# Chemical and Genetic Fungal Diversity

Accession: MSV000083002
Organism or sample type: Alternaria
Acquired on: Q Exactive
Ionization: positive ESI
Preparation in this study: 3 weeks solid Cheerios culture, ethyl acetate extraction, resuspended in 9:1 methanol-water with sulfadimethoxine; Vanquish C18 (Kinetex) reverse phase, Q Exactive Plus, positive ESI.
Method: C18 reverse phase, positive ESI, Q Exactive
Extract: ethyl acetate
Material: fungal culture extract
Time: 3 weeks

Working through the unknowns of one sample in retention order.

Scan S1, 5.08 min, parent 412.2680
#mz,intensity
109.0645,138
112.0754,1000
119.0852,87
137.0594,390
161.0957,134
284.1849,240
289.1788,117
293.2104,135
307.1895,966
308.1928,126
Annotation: Ion formula C22H38NO6+; adduct and structure open. This scan alone may not settle the call. (p = 0.92)

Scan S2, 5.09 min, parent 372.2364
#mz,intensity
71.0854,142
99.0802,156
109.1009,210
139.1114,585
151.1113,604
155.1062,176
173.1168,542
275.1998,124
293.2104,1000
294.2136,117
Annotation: Ion formula probably C19H34NO6+. Another ion of the same compound would help confirm this. (p = 0.65)

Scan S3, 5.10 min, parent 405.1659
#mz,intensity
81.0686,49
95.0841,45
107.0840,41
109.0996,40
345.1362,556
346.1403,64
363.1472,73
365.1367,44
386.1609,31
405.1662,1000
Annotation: Ion formula C20H30KO6+; adduct and structure open. Another ion of the same compound would help confirm this.

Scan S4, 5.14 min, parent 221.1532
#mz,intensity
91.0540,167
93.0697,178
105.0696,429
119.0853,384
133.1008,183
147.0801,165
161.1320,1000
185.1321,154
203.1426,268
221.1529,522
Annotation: Neutral losses: H2O to 203.1426, 2 H2O to 185.1321, C2H4O2 to 161.1320. Assigned ions: 161.1320 C12H17+, 119.0853 C9H11+, 105.0696 C8H9+. A weak lead: FA 14:3;O, C14H22O3, [M+H-H2O]+. (p = 0.54)

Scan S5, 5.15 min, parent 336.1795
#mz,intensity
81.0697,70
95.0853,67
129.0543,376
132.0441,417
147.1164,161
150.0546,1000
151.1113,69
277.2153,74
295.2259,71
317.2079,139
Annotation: Fragment formulas: 150.0546 C8H8NO2+, 132.0441 C8H6NO+, 129.0543 C6H9O3+. Ion formula probably C18H26NO5+. (p = 0.67)

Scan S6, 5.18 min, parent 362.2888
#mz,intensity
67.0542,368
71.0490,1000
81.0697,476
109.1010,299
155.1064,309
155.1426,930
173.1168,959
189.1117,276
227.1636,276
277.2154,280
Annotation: Main product ions: 173.1168 C9H17O3+, 155.1426 C10H19O+, 71.0490 C4H7O+. A weak lead: FA 19:1;O3, C19H36O5, [M+NH4]+. (p = 0.65)

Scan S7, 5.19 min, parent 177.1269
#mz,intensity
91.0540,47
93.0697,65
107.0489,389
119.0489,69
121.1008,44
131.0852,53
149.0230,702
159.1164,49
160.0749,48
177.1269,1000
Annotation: Peaks explained: 119.0489 C8H7O+, 107.0489 C7H7O+. Ion formula C12H17O+; adduct and structure open.

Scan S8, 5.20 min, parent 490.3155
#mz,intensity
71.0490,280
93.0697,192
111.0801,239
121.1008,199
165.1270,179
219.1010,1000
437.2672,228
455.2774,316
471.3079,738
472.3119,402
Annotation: Small ions: 165.1270 C11H17O+, 111.0801 C7H11O+, 93.0697 C7H9+, 71.0490 C4H7O+.
